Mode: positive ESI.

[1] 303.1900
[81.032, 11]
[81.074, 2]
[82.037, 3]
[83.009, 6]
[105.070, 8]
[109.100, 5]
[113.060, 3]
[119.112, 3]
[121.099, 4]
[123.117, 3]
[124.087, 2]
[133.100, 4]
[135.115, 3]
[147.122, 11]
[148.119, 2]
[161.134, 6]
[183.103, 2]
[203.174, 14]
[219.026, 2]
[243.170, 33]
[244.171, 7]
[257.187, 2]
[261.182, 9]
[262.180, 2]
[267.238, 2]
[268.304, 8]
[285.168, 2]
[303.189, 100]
Ion C17H28NaO3+, likely [M+Na]+ of C17H28O3; structure open. Another ion of the same compound would help confirm this. Retention time: 2.3 min.
Peak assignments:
83.009 C2H4NaO2+
105.070 C8H9+
113.060 C6H9O2+
123.117 C9H15+
161.134 C12H17+
183.103 C10H15O3+
243.170 C15H24NaO+ (C2H4O2 lost)
257.187 C16H26NaO+ (CH2O2 lost)
261.182 C15H26NaO2+ (C2H2O lost)
303.189 precursor

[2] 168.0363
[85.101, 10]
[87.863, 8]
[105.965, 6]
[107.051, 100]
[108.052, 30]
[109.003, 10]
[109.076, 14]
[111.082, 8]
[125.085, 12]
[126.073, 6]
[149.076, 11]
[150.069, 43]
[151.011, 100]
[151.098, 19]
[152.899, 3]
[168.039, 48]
Formula: undetermined. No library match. Retention time: 2.4 min.

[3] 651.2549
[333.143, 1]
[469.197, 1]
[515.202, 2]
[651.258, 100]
Tentatively Resiniferatoxin, C=C(C)C12CC(C)C34OC(Cc5ccccc5)(OC1C3C=C(COC(=O)Cc1ccc(O)c(OC)c1)CC1(O)C(=O)C(C)=CC14)O2 (C37H40O9, [M+Na]+). Likely class: Prenol lipids. Retention time: 4.6 min.
Candidates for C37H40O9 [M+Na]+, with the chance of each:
Resiniferatoxin, C=C(C)C12CC(C)C34OC(Cc5ccccc5)(OC1C3C=C(COC(=O)Cc1ccc(O)c(OC)c1)CC1(O)C(=O)C(C)=CC14)O2: 0.51
C=C(C)C12CC(C)C34OC(Cc5ccccc5)(OC1C3C=C(COC(=O)Cc1cc(O)cc(OC)c1)CC1(O)C(=O)C(C)=CC14)O2: 0.17
C=C(C)C12CC(C)C34OC(Cc5ccccc5)(OC1C3C=C(COC(=O)Cc1ccc(O)cc1OC)CC1(O)C(=O)C(C)=CC14)O2: 0.11
C=C(C)C1C(OC(=O)Cc2ccccc2)=CC(C)C2(O)C1C=C(COC(=O)Cc1ccc(O)c(OC)c1)CC1(O)C(=O)C(C)=CC12: 0.08
C=C(C)C12CC(C)C34OC(Cc5ccccc5)(OC1C3C=C(COC(=O)Cc1ccc(O)c(CO)c1)CC1(O)C(=O)C(C)=CC14)O2: 0.04
something else: 0.09
Peak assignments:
333.143 C20H22NaO3+
651.258 precursor

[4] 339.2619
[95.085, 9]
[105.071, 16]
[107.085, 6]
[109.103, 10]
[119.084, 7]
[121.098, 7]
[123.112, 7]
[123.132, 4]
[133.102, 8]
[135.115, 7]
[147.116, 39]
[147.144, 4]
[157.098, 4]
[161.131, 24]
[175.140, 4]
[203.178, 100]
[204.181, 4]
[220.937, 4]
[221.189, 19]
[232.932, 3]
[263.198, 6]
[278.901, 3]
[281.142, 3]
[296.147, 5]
Ranked ion formulas (unconfirmed): C19H35N2O3+, score 0.24. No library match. Retention time: 3.2 min.

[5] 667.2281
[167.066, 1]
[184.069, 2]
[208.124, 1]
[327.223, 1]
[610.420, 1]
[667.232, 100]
Composition C37H40KO9+; not identified further. Another ion of the same compound would help confirm this. Retention time: 4.6 min.

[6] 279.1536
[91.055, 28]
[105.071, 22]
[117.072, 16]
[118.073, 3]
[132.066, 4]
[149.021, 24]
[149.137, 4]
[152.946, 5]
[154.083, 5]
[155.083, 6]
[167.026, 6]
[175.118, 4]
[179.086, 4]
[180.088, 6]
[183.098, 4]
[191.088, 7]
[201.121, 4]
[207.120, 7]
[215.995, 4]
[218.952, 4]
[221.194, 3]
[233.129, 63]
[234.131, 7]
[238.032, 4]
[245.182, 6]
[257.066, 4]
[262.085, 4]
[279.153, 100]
Ion formula probably C14H24NaO4+. Another ion of the same compound would help confirm this. Retention time: 2.6 min.

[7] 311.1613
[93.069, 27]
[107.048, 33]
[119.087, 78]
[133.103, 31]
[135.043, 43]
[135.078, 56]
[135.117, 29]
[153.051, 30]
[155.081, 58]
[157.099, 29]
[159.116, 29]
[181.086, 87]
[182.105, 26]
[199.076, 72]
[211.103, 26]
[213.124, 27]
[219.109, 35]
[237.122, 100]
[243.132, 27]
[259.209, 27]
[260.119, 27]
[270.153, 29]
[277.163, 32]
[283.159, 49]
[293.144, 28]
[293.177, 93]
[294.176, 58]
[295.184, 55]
Ion formula probably C20H23O3+. This scan alone may not settle the call. Some main peaks are unassigned, so the spectrum may be mixed. Retention time: 4.6 min.

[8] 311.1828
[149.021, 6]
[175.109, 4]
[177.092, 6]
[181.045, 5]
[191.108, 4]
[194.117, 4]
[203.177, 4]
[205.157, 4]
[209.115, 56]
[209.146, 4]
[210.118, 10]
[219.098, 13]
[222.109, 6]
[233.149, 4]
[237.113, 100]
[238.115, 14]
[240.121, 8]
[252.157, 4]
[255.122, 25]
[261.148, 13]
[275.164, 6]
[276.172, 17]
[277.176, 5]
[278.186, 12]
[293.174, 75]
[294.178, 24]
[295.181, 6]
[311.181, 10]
Mass differences fit H2O to 293.174, C4H8 to 255.122. Formula: undetermined. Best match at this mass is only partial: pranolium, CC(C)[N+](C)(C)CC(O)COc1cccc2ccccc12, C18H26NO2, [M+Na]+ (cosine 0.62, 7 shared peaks). Retention time: 1.5 min.

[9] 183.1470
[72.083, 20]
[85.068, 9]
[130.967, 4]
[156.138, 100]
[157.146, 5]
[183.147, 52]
Ion C10H19N2O+, likely [M+H]+ of C10H18N2O; structure open. This scan alone may not settle the call. Retention time: 4.1 min.
Candidates, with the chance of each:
N-(1-cyano-2-methylpropyl)-3-methylbutanamide, CC(C)CC(=O)NC(C#N)C(C)C as [M+H]+: 0.07
Valrocemide, CCCC(CCC)C(=O)NCC(N)=O as [M+H-H2O]+: 0.04
N-(1-cyano-2-methylpropyl)-2,2-dimethylpropanamide, CC(C)C(C#N)NC(=O)C(C)(C)C as [M+H]+: 0.03
something else: 0.86
Peak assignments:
156.138 C9H18NO+ (HCN lost)
183.147 precursor

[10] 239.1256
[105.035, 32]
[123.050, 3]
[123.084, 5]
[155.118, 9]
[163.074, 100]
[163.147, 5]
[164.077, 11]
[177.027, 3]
Ranked ion formulas (unconfirmed): C13H19O4+, score 0.15. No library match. Retention time: 1.0 min.

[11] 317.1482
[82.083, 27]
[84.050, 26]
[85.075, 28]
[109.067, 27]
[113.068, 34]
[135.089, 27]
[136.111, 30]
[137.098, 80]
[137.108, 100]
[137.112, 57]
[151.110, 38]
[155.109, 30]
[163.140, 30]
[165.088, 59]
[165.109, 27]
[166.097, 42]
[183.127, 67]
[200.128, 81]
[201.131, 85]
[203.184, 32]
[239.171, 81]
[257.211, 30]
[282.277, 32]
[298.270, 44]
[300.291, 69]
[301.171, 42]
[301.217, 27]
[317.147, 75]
By mass alone: 137.108 C8H13N2+, 137.098 C9H13O+, 85.075 C4H9N2+. Formula: undetermined. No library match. Retention time: 2.4 min.

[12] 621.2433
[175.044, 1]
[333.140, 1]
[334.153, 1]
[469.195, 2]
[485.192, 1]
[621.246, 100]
Ion C36H38NaO8+, likely [M+Na]+ of C36H38O8; structure open. Likely class: Prenol lipids. Another ion of the same compound would help confirm this. Retention time: 4.3 min.

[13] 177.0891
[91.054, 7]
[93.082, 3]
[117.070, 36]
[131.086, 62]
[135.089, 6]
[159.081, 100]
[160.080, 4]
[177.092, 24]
Ion formula probably C11H13O2+. Retention time: 1.0 min.
Peak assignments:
91.054 C7H7+ (C4H6O2 lost)
117.070 C9H9+ (C2H4O2 lost)
131.086 C10H11+ (CH2O2 lost)
159.081 C11H11O+ (H2O lost)
177.092 precursor

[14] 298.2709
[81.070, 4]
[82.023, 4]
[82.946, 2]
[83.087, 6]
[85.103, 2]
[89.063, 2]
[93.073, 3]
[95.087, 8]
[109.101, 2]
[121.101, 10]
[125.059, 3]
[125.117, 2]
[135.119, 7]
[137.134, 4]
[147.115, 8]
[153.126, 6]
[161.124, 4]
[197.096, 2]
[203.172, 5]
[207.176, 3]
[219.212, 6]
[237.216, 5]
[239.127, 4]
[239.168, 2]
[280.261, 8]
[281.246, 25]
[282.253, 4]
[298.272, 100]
Ion formula probably C18H36NO2+. Retention time: 4.3 min.
Peak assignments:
81.070 C6H9+
83.087 C6H11+
109.101 C8H13+
121.101 C9H13+
125.059 C7H9O2+
137.134 C10H17+
153.126 C10H17O+
219.212 C16H27+ (C2H9NO2 lost)
280.261 C18H34NO+ (H2O lost)
281.246 C18H33O2+ (NH3 lost)
298.272 precursor

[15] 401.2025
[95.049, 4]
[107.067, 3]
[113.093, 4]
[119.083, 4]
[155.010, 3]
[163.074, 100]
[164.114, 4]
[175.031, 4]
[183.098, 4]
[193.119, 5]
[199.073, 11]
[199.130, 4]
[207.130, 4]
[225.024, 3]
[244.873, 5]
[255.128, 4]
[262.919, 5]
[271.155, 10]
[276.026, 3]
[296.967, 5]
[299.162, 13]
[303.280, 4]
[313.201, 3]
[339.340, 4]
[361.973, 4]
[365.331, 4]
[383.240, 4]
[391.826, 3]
Ion formula probably C22H29N2O5+. Another ion of the same compound would help confirm this. Retention time: 3.7 min.
Peak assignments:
95.049 C6H7O+
163.074 C10H11O2+
183.098 C5H15N2O5+
193.119 C7H17N2O4+
271.155 C14H23O5+

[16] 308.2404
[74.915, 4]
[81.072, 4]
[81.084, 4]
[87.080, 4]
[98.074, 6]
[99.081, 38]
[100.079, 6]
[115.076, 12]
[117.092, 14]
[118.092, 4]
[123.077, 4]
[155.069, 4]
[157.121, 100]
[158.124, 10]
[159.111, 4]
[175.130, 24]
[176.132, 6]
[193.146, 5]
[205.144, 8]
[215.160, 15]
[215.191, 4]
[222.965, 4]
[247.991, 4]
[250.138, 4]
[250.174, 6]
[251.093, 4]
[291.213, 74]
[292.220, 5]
Ion C15H34NO5+, likely [M+NH4]+ of C15H30O5; structure open. Retention time: 1.1 min.
Peak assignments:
87.080 C5H11O+
99.081 C6H11O+
115.076 C6H11O2+
117.092 C6H13O2+
157.121 C9H17O2+
205.144 C10H21O4+
291.213 C15H31O5+ (NH3 lost)

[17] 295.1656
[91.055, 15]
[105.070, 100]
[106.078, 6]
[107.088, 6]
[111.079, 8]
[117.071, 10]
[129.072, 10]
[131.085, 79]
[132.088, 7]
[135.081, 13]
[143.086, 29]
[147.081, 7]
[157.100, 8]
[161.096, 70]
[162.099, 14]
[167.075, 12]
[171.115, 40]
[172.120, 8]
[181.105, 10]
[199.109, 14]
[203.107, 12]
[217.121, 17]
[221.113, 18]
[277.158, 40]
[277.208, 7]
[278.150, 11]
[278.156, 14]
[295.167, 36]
Ion formula probably C20H23O2+. This scan alone may not settle the call. Retention time: 3.8 min.
Peak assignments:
91.055 C7H7+
105.070 C8H9+
111.079 C7H11O+
117.071 C9H9+
131.085 C10H11+
135.081 C9H11O+
143.086 C11H11+
147.081 C10H11O+
157.100 C12H13+
161.096 C11H13O+
171.115 C13H15+
199.109 C14H15O+ (C6H8O lost)
203.107 C13H15O2+ (C7H8 lost)
217.121 C14H17O2+ (C6H6 lost)
277.158 C20H21O+ (H2O lost)
295.167 precursor

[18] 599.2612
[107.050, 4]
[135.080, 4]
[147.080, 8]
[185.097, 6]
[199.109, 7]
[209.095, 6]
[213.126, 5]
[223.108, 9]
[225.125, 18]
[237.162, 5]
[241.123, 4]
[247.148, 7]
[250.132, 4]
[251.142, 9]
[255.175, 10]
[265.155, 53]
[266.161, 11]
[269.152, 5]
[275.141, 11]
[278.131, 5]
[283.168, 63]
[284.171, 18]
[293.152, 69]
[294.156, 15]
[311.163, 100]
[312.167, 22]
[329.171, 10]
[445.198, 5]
Tentatively Tinyatoxin, C=C(C)C12CC(C)C34OC(Cc5ccccc5)(OC1C3C=C(COC(=O)Cc1ccc(O)cc1)CC1(O)C(=O)C(C)=CC14)O2 or a related isomer (C36H38O8, [M+H]+). Retention time: 4.3 min.
Candidates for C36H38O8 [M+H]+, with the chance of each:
Tinyatoxin, C=C(C)C12CC(C)C34OC(Cc5ccccc5)(OC1C3C=C(COC(=O)Cc1ccc(O)cc1)CC1(O)C(=O)C(C)=CC14)O2: 0.34
C=C(C)C12CC(C)C34OC(Cc5ccccc5)(O1)OC3(C=C(COC(=O)Cc1ccc(O)cc1)CC1(O)C(=O)C(C)=CC14)C2: 0.06
something else: 0.60
Peak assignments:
107.050 C7H7O+
135.080 C9H11O+
147.080 C10H11O+
185.097 C13H13O+
199.109 C14H15O+
209.095 C15H13O+
213.126 C15H17O+
225.125 C16H17O+
237.162 C18H21+
241.123 C16H17O2+
247.148 C19H19+
251.142 C18H19O+
255.175 C18H23O+
265.155 C19H21O+
269.152 C18H21O2+
275.141 C20H19O+
283.168 C19H23O2+
293.152 C20H21O2+
311.163 C20H23O3+
329.171 C20H25O4+
445.198 C28H29O5+

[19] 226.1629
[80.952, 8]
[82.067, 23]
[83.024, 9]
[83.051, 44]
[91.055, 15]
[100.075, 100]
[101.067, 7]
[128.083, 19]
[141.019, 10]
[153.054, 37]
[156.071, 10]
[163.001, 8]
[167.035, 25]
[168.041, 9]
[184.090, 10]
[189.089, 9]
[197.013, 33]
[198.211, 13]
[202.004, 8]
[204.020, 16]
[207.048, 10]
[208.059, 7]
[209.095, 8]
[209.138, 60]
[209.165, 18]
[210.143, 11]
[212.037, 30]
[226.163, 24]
Mass differences fit NH3 to 209.138. Formula: undetermined. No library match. Retention time: 1.3 min.

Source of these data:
Source given for the study: eudicotyledons
Mass spectrometer: Maxis II q-TOF
Preparation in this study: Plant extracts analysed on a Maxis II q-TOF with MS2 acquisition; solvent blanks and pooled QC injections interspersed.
Material: main branch
Dataset: Various plant parts
